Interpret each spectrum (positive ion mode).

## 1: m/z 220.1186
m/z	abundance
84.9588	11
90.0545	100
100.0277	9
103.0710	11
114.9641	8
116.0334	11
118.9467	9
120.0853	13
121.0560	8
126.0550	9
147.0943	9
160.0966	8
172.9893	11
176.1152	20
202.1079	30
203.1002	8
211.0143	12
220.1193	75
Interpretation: [M+H]+ of C9H17NO5; best candidate, uncertain: pantothenic acid, CC(C)(CO)C(O)C(=O)NCCC(=O)O. Confidence 0.56. Retention time: 2.3 min.
Chance of each structure for C9H17NO5 [M+H]+: pantothenic acid, CC(C)(CO)C(O)C(=O)NCCC(=O)O, p=0.56; none of these, p=0.44
Assigned peaks: 90.0545 = C3H8NO2+; 116.0334 = C4H6NO3+; 126.0550 = C6H8NO2+ (C3H10O3 lost); 160.0966 = C7H14NO3+ (C2H4O2 lost); 202.1079 = C9H16NO4+ (H2O lost); 220.1193 = C9H18NO5+ (precursor)

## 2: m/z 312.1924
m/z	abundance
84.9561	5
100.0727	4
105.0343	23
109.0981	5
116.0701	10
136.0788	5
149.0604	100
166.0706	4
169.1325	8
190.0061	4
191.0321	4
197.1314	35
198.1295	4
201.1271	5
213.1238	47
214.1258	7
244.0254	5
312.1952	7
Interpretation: Likely Val-pro-pro, CC(C)C(N)C(=O)N1CCCC1C(=O)N1CCCC1C(=O)O or a close isomer (C15H25N3O4, [M+H]+). This scan alone may not settle the call. Confidence 0.74. Retention time: 2.2 min.
Chance of each structure for C15H25N3O4 [M+H]+: Val-pro-pro, CC(C)C(N)C(=O)N1CCCC1C(=O)N1CCCC1C(=O)O, p=0.74; none of these, p=0.26
Assigned peaks: 105.0343 = C7H5O+; 116.0701 = C5H10NO2+; 149.0604 = C9H9O2+; 201.1271 = C14H17O+; 213.1238 = C10H17N2O3+ (C5H9NO lost); 312.1952 = C15H26N3O4+ (precursor)

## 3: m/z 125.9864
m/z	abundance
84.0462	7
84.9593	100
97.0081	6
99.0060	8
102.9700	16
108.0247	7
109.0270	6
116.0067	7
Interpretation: Likely calcium adduct ion: CaC3H4NO2+. Confidence 0.65. Retention time: 2.3 min.

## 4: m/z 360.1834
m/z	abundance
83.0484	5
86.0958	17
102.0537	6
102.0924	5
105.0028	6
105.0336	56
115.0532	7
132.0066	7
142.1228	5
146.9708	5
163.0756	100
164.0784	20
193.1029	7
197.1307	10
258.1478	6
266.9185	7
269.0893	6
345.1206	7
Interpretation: Composition C20H26NO5+; not identified further. This scan alone may not settle the call. Confidence 0.96. Retention time: 2.3 min.
Chance of each structure for C20H22O5 [M+NH4]+: Di(propylene glycol) dibenzoate, CC(COCC(C)OC(=O)c1ccccc1)OC(=O)c1ccccc1, p=0.30; 3-(2-benzoyloxypropoxy)propyl benzoate, CC(COCCCOC(=O)c1ccccc1)OC(=O)c1ccccc1, p=0.17; 2-(2-benzoyloxypropoxy)propyl benzoate, CC(COC(=O)c1ccccc1)OCC(C)OC(=O)c1ccccc1, p=0.04; none of these, p=0.49
Assigned peaks: 83.0484 = C5H7O+; 86.0958 = C5H12N+; 102.0924 = C5H12NO+; 105.0336 = C7H5O+; 142.1228 = C8H16NO+; 163.0756 = C10H11O2+

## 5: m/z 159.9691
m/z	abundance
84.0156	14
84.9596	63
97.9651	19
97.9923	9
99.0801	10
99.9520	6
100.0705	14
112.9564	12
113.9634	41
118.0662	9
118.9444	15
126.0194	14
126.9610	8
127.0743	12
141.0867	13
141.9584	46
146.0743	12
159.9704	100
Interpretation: Reads as inorganic or metal-containing ion. This scan alone may not settle the call. Confidence 0.75. Retention time: 2.1 min.

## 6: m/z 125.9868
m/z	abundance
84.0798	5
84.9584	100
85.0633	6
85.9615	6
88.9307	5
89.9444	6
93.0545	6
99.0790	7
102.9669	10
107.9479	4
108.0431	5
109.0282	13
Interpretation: Likely calcium adduct ion: CaC3H4NO2+. Confidence 0.65. Retention time: 2.2 min.

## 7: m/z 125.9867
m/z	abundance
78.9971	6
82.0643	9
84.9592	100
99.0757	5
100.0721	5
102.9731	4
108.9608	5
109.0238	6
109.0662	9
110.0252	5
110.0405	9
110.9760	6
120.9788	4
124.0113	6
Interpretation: Reads as inorganic or metal-containing ion. This scan alone may not settle the call. Confidence 0.78. Retention time: 2.3 min.

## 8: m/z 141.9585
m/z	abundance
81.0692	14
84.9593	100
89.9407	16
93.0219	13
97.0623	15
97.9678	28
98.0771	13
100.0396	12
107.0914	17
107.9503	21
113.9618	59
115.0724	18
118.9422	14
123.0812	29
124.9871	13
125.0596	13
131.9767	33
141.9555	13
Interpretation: Mass differences fit CO2 to 97.9678. Retention time: 2.1 min.

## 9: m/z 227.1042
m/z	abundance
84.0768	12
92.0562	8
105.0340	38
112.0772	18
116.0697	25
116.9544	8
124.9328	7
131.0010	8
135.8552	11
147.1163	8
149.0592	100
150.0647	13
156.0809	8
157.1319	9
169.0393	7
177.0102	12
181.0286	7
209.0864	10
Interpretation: Composition C10H15N2O4+; not identified further. This scan alone may not settle the call. Confidence 0.95. Retention time: 2.3 min.
Assigned peaks: 105.0340 = C7H5O+; 149.0592 = C9H9O2+ (CH6N2O2 lost)

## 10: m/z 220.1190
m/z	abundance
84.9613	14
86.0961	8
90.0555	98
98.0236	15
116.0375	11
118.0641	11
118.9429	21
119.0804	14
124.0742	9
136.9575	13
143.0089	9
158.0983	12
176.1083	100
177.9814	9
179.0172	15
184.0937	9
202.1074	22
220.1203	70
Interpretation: Mass differences fit H2O to 202.1074. Small ions: 90.0555 C3H8NO2+, 86.0961 C5H12N+. Retention time: 2.1 min.

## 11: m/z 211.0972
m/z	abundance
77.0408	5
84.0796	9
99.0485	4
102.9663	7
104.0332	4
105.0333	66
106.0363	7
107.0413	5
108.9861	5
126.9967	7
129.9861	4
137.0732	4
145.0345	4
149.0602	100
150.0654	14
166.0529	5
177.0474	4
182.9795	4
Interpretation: Likely formula C11H14O4 ([M+H]+, ion C11H15O4+). This scan alone may not settle the call. Confidence 0.79. Retention time: 2.3 min.
Chance of each structure for C11H14O4 [M+H]+: 2-(2-Hydroxyethoxy)ethyl benzoate, O=C(OCCOCCO)c1ccccc1, p=0.28; none of these, p=0.72
Assigned peaks: 105.0333 = C7H5O+; 149.0602 = C9H9O2+ (C2H6O2 lost)

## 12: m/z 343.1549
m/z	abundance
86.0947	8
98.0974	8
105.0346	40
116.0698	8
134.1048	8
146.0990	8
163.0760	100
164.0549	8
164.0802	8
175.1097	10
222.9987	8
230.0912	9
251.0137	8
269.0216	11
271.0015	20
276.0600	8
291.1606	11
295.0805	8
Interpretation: Likely Di(propylene glycol) dibenzoate, CC(COCC(C)OC(=O)c1ccccc1)OC(=O)c1ccccc1 or a close isomer (C20H22O5, [M+H]+). Confidence 0.74. Retention time: 2.1 min.
Chance of each structure for C20H22O5 [M+H]+: Di(propylene glycol) dibenzoate, CC(COCC(C)OC(=O)c1ccccc1)OC(=O)c1ccccc1, p=0.45; 3-(3-benzoyloxypropoxy)propyl benzoate, O=C(OCCCOCCCOC(=O)c1ccccc1)c1ccccc1, p=0.09; 2-(2-benzoyloxypropoxy)propyl benzoate, CC(COC(=O)c1ccccc1)OCC(C)OC(=O)c1ccccc1, p=0.07; none of these, p=0.39
Assigned peaks: 105.0346 = C7H5O+; 163.0760 = C10H11O2+

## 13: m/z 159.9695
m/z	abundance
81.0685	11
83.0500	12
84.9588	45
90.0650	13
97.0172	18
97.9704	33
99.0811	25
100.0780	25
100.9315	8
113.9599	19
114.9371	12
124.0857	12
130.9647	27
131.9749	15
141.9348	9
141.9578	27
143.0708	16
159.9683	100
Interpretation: Reads as inorganic or metal-containing ion. Confidence 0.65. Retention time: 2.1 min.

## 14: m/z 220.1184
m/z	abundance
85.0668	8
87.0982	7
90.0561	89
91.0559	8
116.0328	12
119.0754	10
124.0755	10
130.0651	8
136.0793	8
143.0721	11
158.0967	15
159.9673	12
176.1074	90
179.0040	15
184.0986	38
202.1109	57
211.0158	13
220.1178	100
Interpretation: Composition C9H18NO5+; not identified further. Retention time: 2.2 min.

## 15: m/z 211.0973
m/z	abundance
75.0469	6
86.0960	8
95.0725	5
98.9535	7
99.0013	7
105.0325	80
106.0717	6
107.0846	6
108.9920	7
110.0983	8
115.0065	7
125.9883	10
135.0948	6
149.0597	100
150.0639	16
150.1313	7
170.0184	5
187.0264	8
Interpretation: Likely 2-(2-Hydroxyethoxy)ethyl benzoate, O=C(OCCOCCO)c1ccccc1 (C11H14O4, [M+H]+). Class: Benzene and substituted derivatives. This scan alone may not settle the call. Confidence 0.77. Retention time: 2.3 min.
Chance of each structure for C11H14O4 [M+H]+: 2-(2-Hydroxyethoxy)ethyl benzoate, O=C(OCCOCCO)c1ccccc1, p=0.77; none of these, p=0.23
Assigned peaks: 149.0597 = C9H9O2+ (C2H6O2 lost)

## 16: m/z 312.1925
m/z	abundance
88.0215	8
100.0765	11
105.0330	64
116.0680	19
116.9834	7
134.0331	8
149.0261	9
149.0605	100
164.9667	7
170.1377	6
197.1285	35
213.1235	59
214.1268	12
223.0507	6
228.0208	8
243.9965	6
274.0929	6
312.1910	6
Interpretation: Tentative composition C15H26N3O4+. Confidence 0.53. Retention time: 2.2 min.
Chance of each structure for C15H25N3O4 [M+H]+: Val-pro-pro, CC(C)C(N)C(=O)N1CCCC1C(=O)N1CCCC1C(=O)O, p=0.44; none of these, p=0.56
Assigned peaks: 100.0765 = C5H10NO+; 105.0330 = C7H5O+; 149.0605 = C9H9O2+; 197.1285 = C10H17N2O2+; 213.1235 = C10H17N2O3+ (C5H9NO lost); 312.1910 = C15H26N3O4+ (precursor)

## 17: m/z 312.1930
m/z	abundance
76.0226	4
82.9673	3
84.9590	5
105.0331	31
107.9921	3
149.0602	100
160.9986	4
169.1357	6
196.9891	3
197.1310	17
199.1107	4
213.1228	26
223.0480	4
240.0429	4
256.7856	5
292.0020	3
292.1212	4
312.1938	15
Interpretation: Likely Val-pro-pro, CC(C)C(N)C(=O)N1CCCC1C(=O)N1CCCC1C(=O)O or a close isomer (C15H25N3O4, [M+H]+). Class: Polypeptides. This scan alone may not settle the call. Confidence 0.77. Retention time: 2.2 min.
Chance of each structure for C15H25N3O4 [M+H]+: Val-pro-pro, CC(C)C(N)C(=O)N1CCCC1C(=O)N1CCCC1C(=O)O, p=0.77; none of these, p=0.23
Assigned peaks: 105.0331 = C7H5O+; 149.0602 = C9H9O2+; 213.1228 = C10H17N2O3+ (C5H9NO lost); 312.1938 = C15H26N3O4+ (precursor)

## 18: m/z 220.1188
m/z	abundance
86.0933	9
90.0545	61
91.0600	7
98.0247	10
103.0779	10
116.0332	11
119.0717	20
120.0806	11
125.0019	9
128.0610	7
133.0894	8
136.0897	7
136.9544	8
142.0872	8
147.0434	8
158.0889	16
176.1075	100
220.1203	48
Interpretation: Tentative composition C9H18NO5+. Retention time: 2.1 min.

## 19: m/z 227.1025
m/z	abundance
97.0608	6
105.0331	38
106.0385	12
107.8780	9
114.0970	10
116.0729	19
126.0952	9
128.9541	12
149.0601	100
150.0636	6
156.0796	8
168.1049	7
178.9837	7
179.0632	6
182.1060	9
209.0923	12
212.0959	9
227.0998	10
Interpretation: Composition C10H15N2O4+; not identified further. This scan alone may not settle the call. Confidence 0.93. Retention time: 2.2 min.
Assigned peaks: 105.0331 = C7H5O+; 149.0601 = C9H9O2+ (CH6N2O2 lost); 209.0923 = C10H13N2O3+ (H2O lost)

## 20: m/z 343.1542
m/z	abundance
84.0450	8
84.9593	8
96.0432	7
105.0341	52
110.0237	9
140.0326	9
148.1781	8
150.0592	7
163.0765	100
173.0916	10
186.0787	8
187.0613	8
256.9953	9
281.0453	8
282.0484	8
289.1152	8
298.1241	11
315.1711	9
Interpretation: Likely Di(propylene glycol) dibenzoate, CC(COCC(C)OC(=O)c1ccccc1)OC(=O)c1ccccc1 or a close isomer (C20H22O5, [M+H]+). Confidence 0.74. Retention time: 2.1 min.
Chance of each structure for C20H22O5 [M+H]+: Di(propylene glycol) dibenzoate, CC(COCC(C)OC(=O)c1ccccc1)OC(=O)c1ccccc1, p=0.45; 2-(2-benzoyloxypropoxy)propyl benzoate, CC(COC(=O)c1ccccc1)OCC(C)OC(=O)c1ccccc1, p=0.15; 3-(3-benzoyloxypropoxy)propyl benzoate, O=C(OCCCOCCCOC(=O)c1ccccc1)c1ccccc1, p=0.09; none of these, p=0.31
Assigned peaks: 105.0341 = C7H5O+; 163.0765 = C10H11O2+; 187.0613 = C8H11O5+

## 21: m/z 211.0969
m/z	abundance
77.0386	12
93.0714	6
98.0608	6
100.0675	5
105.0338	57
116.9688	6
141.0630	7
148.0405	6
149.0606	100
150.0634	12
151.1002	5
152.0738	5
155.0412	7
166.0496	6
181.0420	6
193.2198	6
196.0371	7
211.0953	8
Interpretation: Likely formula C11H14O4 ([M+H]+, ion C11H15O4+). Confidence 0.80. Retention time: 2.3 min.
Chance of each structure for C11H14O4 [M+H]+: 2-(2-Hydroxyethoxy)ethyl benzoate, O=C(OCCOCCO)c1ccccc1, p=0.24; none of these, p=0.76
Assigned peaks: 77.0386 = C6H5+; 105.0338 = C7H5O+; 149.0606 = C9H9O2+ (C2H6O2 lost); 211.0953 = C11H15O4+ (precursor)

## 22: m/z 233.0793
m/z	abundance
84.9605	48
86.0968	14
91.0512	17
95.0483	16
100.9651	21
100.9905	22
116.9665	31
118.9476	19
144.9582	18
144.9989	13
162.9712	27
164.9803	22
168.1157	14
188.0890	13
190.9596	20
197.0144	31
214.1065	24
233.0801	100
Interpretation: Small ions: 86.0968 C5H12N+. Retention time: 2.3 min.

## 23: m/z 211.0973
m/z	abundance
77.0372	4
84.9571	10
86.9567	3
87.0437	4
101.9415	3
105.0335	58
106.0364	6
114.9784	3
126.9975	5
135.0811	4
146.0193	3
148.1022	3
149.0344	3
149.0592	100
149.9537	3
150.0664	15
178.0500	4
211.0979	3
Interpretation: Likely 2-(2-Hydroxyethoxy)ethyl benzoate, O=C(OCCOCCO)c1ccccc1 (C11H14O4, [M+H]+). This scan alone may not settle the call. Confidence 0.77. Retention time: 2.3 min.
Chance of each structure for C11H14O4 [M+H]+: 2-(2-Hydroxyethoxy)ethyl benzoate, O=C(OCCOCCO)c1ccccc1, p=0.77; none of these, p=0.23
Assigned peaks: 87.0437 = C4H7O2+; 105.0335 = C7H5O+ benzoyl; 135.0811 = C9H11O+ (C2H4O3 lost); 149.0592 = C9H9O2+ (C2H6O2 lost); 211.0979 = C11H15O4+ (precursor)

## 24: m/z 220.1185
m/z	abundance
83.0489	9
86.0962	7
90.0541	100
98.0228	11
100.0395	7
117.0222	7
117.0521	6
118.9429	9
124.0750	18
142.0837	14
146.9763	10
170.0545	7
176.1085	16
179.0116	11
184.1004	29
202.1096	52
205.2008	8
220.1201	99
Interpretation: Small ions: 100.0395 C4H6NO2+, 86.0962 C5H12N+. Retention time: 2.3 min.

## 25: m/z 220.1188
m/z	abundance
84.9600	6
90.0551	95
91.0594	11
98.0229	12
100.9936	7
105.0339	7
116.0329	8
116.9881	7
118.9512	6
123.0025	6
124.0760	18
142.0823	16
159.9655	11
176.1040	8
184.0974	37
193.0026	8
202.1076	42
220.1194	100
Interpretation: [M+H]+ of C9H17NO5; best candidate, uncertain: pantothenic acid, CC(C)(CO)C(O)C(=O)NCCC(=O)O. This scan alone may not settle the call. Confidence 0.52. Retention time: 2.3 min.
Chance of each structure for C9H17NO5 [M+H]+: pantothenic acid, CC(C)(CO)C(O)C(=O)NCCC(=O)O, p=0.52; none of these, p=0.48
Assigned peaks: 90.0551 = C3H8NO2+; 98.0229 = C4H4NO2+; 105.0339 = C7H5O+; 124.0760 = C7H10NO+ (C2H8O4 lost); 184.0974 = C9H14NO3+ (2 H2O lost); 202.1076 = C9H16NO4+ (H2O lost); 220.1194 = C9H18NO5+ (precursor)

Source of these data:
Species: Homo sapiens
Mass spectrometer: maXis
This injection: cesarean delivery: No; extract: 90% ethanol; treatment: antibiotic use: <6 months; material: stool; clinical group: rotavirus vaccine non-responder
Data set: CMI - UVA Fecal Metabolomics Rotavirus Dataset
Keywords: CMI, GNPS, Fecal, Metabolomics
